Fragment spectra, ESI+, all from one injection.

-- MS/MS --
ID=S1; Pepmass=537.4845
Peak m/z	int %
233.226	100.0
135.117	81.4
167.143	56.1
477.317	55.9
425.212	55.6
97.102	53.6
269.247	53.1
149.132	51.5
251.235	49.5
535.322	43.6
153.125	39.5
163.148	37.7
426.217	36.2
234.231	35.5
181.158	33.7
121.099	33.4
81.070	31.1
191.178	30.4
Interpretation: Ion formula probably C34H65O4+. Likely class: Fatty Acyls. Estimated probability 0.75. It comes off at 509 s.
Peak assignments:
  269.247 C17H33O2+
  251.235 C17H31O+
  233.226 C17H29+
  191.178 C14H23+
  181.158 C12H21O+
  167.143 C11H19O+
  163.148 C12H19+
  149.132 C11H17+
  135.117 C10H15+
  97.102 C7H13+
  81.070 C6H9+

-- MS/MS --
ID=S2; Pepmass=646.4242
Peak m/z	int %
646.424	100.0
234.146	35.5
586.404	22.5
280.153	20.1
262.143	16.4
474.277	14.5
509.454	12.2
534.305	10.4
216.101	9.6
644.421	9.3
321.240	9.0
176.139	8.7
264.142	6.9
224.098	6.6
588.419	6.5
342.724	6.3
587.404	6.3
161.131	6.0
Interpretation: Ion formula probably C35H61NNaO8+. This scan alone may not settle the call. Estimated probability 0.66. It comes off at 557 s.
Peak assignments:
  586.404 C33H57NNaO6+
  534.305 C27H45NNaO8+
  509.454 C32H61O4+
  474.277 C25H41NNaO6+
  264.142 C11H22NO6+
  234.146 C12H21NNaO2+
  176.139 C10H19NNa+

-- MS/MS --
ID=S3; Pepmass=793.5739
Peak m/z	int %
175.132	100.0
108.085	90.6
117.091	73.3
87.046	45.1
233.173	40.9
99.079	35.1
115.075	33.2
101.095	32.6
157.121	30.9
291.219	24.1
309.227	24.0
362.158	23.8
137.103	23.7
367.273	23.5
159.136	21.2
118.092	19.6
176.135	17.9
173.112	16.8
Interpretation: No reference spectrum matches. No confident formula. Small ions: 87.046 C4H7O2+. It comes off at 593 s.

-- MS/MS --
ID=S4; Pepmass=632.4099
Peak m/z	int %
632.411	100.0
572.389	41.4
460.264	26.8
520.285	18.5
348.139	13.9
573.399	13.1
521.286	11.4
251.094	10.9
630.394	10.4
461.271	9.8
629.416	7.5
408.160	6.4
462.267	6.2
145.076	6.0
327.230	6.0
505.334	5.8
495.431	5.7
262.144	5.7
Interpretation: Ion formula probably C34H59NNaO8+. This scan alone may not settle the call. Estimated probability 0.73. It comes off at 520 s.
Peak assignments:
  632.411 C34H59NNaO8+ precursor
  572.389 C32H55NNaO6+
  520.285 C26H43NNaO8+
  460.264 C24H39NNaO6+
  408.160 C18H27NNaO8+
  348.139 C16H23NNaO6+

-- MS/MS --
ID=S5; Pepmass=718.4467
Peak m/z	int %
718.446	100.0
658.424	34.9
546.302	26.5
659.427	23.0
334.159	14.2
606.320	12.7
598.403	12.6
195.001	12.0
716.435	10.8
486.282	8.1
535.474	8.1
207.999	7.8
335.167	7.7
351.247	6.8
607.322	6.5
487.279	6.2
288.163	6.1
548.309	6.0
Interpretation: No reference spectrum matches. No confident formula. Losses from the precursor: C2H4O2 to 658.424. It comes off at 520 s.

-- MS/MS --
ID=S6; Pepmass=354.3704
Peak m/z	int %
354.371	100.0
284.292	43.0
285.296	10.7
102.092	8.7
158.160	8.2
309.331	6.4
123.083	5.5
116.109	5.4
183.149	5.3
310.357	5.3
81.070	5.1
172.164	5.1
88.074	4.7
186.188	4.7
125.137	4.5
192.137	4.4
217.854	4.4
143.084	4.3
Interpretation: Likely formula C23H47NO ([M+H]+, ion C23H48NO+). It comes off at 592 s.

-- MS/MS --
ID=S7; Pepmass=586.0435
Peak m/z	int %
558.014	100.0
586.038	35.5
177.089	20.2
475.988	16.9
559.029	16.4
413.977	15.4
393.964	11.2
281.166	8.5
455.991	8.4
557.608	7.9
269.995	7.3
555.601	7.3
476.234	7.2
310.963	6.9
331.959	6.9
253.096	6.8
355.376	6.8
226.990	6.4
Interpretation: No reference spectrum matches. No confident formula. Losses from the precursor: HCN to 559.029, C2H4 to 558.014. It comes off at 587 s.

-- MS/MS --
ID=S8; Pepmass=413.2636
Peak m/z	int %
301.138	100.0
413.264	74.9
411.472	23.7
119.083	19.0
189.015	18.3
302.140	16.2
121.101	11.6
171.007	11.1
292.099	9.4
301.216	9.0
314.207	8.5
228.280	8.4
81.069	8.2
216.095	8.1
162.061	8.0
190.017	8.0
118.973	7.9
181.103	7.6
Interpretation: Ion formula probably C24H38NaO4+. Likely class: Benzene and substituted derivatives. Estimated probability 0.68. It comes off at 566 s.
Peak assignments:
  413.264 C24H38NaO4+ precursor
  301.138 C16H22NaO4+
  189.015 C8H6NaO4+
  181.103 C14H13+
  121.101 C9H13+
  118.973 C4NaO3+
Candidates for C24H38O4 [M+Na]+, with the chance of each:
  0.11 Dioctyl Phthalate, CCCCCCCCOC(=O)c1ccccc1C(=O)OCCCCCCCC
  0.04 Diisooctyl phthalate, CC(C)CCCCCOC(=O)c1ccccc1C(=O)OCCCCCC(C)C
  0.03 bis(2-ethylhexyl) benzene-1,3-dicarboxylate, CCCCC(CC)COC(=O)c1cccc(C(=O)OCC(CC)CCCC)c1
  0.82 other

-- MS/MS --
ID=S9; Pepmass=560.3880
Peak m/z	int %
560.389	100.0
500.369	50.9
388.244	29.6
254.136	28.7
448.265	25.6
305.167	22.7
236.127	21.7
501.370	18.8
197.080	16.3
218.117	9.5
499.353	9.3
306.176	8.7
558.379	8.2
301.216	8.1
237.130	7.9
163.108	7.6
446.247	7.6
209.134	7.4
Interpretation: Likely formula C31H55NO6 ([M+Na]+, ion C31H55NNaO6+). Estimated probability 0.81. It comes off at 561 s.
Peak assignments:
  560.389 C31H55NNaO6+ precursor
  500.369 C29H51NNaO4+
  448.265 C23H39NNaO6+
  446.247 C23H37NNaO6+
  388.244 C21H35NNaO4+
  209.134 C16H17+
  163.108 C9H16NaO+

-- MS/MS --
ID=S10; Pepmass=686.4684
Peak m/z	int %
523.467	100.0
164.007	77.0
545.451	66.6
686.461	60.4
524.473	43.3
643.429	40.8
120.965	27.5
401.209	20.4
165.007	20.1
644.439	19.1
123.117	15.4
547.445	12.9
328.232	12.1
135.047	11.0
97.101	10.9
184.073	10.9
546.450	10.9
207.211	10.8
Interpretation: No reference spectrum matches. No confident formula. Losses from the precursor: C2H8NO4P to 545.451. Small ions: 123.117 C9H15+, 97.101 C7H13+. It comes off at 554 s.

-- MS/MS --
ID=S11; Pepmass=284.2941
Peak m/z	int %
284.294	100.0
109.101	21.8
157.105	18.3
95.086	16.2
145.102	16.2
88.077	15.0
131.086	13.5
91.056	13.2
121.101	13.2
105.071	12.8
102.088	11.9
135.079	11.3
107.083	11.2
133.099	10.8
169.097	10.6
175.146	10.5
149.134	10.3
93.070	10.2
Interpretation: Ion formula probably C18H38NO+. This scan alone may not settle the call. It comes off at 528 s.

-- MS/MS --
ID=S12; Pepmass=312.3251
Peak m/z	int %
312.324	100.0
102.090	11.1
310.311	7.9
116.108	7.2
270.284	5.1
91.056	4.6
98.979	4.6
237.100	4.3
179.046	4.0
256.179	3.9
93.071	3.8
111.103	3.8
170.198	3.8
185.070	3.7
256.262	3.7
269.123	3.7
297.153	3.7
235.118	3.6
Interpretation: Ion formula probably C20H42NO+. This scan alone may not settle the call. It comes off at 578 s.

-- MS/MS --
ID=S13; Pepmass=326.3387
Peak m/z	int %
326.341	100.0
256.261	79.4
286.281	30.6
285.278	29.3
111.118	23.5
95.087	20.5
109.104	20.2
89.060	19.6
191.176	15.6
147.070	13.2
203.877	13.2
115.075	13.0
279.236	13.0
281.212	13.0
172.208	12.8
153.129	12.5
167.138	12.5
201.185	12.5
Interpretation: Ion formula probably C21H44NO+. This scan alone may not settle the call. It comes off at 556 s.

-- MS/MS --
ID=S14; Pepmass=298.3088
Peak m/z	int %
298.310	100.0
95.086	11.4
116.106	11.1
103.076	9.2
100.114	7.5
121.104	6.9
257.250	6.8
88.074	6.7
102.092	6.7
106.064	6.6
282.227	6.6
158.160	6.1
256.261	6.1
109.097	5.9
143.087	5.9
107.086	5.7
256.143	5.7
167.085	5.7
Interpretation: Ion formula probably C19H40NO+. This scan alone may not settle the call. It comes off at 542 s.

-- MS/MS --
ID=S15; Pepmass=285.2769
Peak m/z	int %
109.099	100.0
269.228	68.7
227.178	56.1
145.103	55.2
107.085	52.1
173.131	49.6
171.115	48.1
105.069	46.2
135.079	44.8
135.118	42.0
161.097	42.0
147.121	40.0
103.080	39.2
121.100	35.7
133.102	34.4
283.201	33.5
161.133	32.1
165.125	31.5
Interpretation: Ion formula probably C18H37O2+. This scan alone may not settle the call. Much of the strong signal is not assigned to this ion. It comes off at 555 s.

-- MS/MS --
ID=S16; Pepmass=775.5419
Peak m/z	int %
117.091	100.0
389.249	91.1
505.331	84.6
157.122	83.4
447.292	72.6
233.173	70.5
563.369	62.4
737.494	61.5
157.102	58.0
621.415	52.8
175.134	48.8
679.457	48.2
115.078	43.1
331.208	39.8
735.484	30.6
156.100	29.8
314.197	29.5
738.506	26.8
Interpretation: Ion formula probably C42H80O10P+. It comes off at 576 s.
Peak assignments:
  679.457 C35H68O10P+
  621.415 C32H62O9P+
  563.369 C29H56O8P+
  233.173 C12H25O4+
  175.134 C9H19O3+
  157.122 C9H17O2+
  157.102 C12H13+
  117.091 C6H13O2+

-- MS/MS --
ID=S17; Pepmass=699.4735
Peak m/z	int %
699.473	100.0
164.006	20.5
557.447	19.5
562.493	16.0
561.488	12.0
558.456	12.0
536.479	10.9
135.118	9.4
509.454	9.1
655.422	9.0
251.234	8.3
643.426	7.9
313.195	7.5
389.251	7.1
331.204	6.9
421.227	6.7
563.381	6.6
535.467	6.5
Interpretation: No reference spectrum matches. No confident formula. Losses from the precursor: C2H8NO4P to 558.456. Small ions: 135.118 C10H15+. It comes off at 540 s.

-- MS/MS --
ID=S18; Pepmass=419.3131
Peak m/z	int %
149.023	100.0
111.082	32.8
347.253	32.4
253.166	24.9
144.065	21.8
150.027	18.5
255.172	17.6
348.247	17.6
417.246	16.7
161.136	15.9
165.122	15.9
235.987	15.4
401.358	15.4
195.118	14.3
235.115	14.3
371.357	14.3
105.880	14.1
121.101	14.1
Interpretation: Ion formula probably C26H43O4+. This scan alone may not settle the call. Much of the strong signal is not assigned to this ion. It comes off at 595 s.

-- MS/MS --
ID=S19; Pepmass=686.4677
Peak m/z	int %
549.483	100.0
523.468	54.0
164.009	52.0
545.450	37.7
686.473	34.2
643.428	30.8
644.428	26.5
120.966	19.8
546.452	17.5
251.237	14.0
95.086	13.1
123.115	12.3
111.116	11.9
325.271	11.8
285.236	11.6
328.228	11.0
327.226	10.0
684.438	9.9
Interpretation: Probably PE 30:0, C35H70NO8P, as [M+Na]+. This ion alone may not settle the call. Estimated probability 0.75. It comes off at 586 s.
Peak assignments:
  686.473 C35H70NNaO8P+ precursor
  644.428 C32H64NNaO8P+
  643.428 C33H65NaO8P+
  549.483 C33H66NaO4+
  545.450 C33H62NaO4+
  111.116 C8H15+
  95.086 C7H11+

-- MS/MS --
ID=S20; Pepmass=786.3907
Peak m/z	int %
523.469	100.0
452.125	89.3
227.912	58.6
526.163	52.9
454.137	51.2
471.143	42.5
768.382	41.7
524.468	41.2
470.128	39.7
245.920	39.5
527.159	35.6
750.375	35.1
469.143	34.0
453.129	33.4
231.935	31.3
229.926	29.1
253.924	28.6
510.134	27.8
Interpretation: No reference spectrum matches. No confident formula. Losses from the precursor: H2O to 768.382, 2 H2O to 750.375. It comes off at 557 s.

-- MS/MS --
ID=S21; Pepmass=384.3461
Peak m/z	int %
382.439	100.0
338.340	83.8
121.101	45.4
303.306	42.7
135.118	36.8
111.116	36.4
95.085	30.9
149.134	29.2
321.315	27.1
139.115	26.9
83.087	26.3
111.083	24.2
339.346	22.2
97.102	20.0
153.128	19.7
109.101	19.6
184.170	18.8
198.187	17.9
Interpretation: Likely formula C23H45NO3 ([M+H]+, ion C23H46NO3+). Estimated probability 0.92. It comes off at 527 s.
Peak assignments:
  338.340 C22H44NO+
  321.315 C22H41O+
  303.306 C22H39+
  198.187 C12H24NO+
  184.170 C11H22NO+
  153.128 C10H17O+
  149.134 C11H17+
  135.118 C10H15+
  121.101 C9H13+
  111.116 C8H15+
  109.101 C8H13+
  97.102 C7H13+
  95.085 C7H11+
  83.087 C6H11+
Candidates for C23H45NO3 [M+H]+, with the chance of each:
  0.43 23-amino-23-oxotricosanoic acid, NC(=O)CCCCCCCCCCCCCCCCCCCCCC(=O)O
  0.57 other

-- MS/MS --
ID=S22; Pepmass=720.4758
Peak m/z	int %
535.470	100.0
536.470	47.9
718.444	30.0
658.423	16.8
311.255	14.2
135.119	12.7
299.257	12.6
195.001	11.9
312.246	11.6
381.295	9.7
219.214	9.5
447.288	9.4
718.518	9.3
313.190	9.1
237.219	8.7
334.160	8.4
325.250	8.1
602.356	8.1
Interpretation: Probably PS 31:1, C37H70NO10P, as [M+H]+. Estimated probability 0.75. It comes off at 546 s.
Peak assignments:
  536.470 C33H62NO4+
  535.470 C34H63O4+
  447.288 C23H44O6P+
  313.190 C17H30O3P+
  311.255 C19H35O3+
  299.257 C18H35O3+
  237.219 C16H29O+

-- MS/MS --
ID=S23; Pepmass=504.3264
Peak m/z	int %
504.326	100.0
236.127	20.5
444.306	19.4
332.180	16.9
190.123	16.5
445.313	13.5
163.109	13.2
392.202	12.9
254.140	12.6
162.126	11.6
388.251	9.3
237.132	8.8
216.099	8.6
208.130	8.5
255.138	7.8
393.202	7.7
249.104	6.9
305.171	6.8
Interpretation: Ion formula probably C27H47NNaO6+. Estimated probability 0.61. It comes off at 508 s.
Peak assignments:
  504.326 C27H47NNaO6+ precursor
  444.306 C25H43NNaO4+
  392.202 C19H31NNaO6+
  332.180 C17H27NNaO4+
  305.171 C16H26NaO4+
  254.140 C13H20NO4+
  216.099 C11H15NNaO2+
  208.130 C10H19NNaO2+
  190.123 C12H16NO+
  163.109 C9H16NaO+

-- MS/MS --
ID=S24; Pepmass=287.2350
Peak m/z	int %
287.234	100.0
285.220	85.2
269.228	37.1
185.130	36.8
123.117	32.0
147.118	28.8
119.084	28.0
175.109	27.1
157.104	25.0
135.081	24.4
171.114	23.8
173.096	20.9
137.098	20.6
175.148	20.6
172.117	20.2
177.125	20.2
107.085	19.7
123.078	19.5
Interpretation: Ion formula probably C20H31O+. It comes off at 574 s.

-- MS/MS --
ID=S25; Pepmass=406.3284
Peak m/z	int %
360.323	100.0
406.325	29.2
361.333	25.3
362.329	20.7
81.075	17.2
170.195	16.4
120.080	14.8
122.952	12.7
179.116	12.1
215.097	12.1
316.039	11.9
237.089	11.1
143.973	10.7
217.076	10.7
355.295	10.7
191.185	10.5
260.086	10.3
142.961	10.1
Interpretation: Ion formula probably C25H44NO3+. This scan alone may not settle the call. It comes off at 525 s.

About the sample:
Source given for the study: environmental samples
Mass spectrometer: maXis
Study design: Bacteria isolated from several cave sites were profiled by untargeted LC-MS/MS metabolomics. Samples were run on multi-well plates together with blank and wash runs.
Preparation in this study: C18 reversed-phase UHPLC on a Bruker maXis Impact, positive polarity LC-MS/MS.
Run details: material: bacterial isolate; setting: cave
Project: Cave Bacteria Metabolic Profiling
